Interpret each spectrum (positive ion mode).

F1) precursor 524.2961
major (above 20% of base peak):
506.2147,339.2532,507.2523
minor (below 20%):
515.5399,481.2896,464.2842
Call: Tentative composition C24H47NO9P+. This scan alone may not settle the call. Much of the strong signal is not assigned to this ion. RT 1.0 min.

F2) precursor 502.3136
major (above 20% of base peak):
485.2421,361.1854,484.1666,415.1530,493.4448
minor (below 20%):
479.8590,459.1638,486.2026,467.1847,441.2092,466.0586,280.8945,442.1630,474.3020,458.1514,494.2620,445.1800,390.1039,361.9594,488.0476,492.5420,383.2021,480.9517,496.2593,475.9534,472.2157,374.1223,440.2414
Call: Tentative composition C29H44NO6+. This scan alone may not settle the call. Much of the strong signal is not assigned to this ion. RT 0.4 min.

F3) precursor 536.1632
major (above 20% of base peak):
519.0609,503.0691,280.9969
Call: Likely siloxane background ion. This scan alone may not settle the call. RT 0.3 min.

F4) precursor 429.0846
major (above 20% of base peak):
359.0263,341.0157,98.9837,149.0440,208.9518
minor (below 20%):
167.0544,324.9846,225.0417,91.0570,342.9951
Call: Likely siloxane background ion. RT 0.1 min.

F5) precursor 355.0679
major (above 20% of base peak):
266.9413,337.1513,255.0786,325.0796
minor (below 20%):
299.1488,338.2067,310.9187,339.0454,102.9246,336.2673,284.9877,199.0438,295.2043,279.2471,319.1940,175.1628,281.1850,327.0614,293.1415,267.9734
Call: Likely siloxane background ion. This scan alone may not settle the call. RT 1.1 min.

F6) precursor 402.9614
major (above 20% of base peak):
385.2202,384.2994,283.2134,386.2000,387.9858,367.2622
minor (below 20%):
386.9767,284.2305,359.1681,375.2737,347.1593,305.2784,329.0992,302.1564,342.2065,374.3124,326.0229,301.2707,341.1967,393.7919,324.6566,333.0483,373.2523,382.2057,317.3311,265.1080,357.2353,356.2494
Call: Likely inorganic or metal-containing ion. This scan alone may not settle the call. RT 0.8 min.

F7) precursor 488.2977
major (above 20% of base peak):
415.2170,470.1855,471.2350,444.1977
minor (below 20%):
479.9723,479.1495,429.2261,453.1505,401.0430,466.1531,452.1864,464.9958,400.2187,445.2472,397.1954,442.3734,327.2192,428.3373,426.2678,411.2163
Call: Tentative composition C28H42NO6+. This scan alone may not settle the call. Much of the strong signal is not assigned to this ion. RT 0.9 min.

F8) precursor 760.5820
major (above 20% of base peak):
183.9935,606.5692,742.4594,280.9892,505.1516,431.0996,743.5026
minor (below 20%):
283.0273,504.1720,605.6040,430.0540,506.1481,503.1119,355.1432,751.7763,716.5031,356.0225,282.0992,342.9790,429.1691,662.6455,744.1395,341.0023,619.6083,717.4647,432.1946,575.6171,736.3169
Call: Tentative composition C42H83NO8P+. RT 0.3 min.

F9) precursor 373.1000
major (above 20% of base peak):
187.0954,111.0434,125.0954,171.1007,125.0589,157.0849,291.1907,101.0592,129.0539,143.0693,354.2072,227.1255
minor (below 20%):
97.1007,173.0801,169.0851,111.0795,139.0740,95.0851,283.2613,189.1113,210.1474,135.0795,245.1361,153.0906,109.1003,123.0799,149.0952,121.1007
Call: Low-mass fragments fit 171.1007 C9H15O3+, 157.0849 C8H13O3+, 143.0693 C7H11O3+, 129.0539 C6H9O3+, 125.0954 C8H13O+, 125.0589 C7H9O2+, 111.0434 C6H7O2+, 101.0592 C5H9O2+. Candidate ion formulas, none certain: C10H21N4O9S+ 0.19. RT 0.5 min.

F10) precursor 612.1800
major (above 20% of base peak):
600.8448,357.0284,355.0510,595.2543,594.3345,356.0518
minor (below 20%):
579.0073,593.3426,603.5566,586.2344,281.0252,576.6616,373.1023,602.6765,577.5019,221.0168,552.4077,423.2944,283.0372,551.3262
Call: Likely siloxane background ion. This scan alone may not settle the call. RT 0.7 min.

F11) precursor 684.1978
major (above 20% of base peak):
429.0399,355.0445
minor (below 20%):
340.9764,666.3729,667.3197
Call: Likely siloxane background ion. This scan alone may not settle the call. RT 0.9 min.

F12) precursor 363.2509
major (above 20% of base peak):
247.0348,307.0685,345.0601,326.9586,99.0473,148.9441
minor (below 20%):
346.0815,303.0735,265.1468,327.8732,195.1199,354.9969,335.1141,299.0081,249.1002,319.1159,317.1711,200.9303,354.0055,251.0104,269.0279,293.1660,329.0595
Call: Tentative composition C22H35O4+. Much of the strong signal is not assigned to this ion. RT 0.3 min.

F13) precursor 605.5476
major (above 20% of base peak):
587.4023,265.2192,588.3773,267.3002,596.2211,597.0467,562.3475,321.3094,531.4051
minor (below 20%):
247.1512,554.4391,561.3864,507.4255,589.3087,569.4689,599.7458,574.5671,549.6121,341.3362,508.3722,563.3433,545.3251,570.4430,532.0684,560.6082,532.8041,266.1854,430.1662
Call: The ion is C39H73O4+. This scan alone may not settle the call. Much of the strong signal is not assigned to this ion. RT 0.8 min.

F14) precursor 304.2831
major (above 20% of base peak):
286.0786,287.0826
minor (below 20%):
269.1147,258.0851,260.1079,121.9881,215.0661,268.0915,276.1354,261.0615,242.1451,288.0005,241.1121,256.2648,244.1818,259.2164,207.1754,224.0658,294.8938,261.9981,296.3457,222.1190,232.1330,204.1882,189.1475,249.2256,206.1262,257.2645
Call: The ion is C17H38NO3+. This scan alone may not settle the call. Much of the strong signal is not assigned to this ion. RT 0.4 min.

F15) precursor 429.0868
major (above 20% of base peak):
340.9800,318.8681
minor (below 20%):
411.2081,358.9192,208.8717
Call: Likely siloxane background ion. This scan alone may not settle the call. RT 1.2 min.

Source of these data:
Source: Homo sapiens
Mass spectrometer: LTQ Orbitrap Velos
Preparation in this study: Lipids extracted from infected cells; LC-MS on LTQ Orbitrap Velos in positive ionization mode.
Sample metadata: strain: 2B4; dose: MOI 5; time: 36 h post-infection; method: lipidomics, positive ionization, LTQ Orbitrap Velos; material: cells; treatment: mock infection
Dataset: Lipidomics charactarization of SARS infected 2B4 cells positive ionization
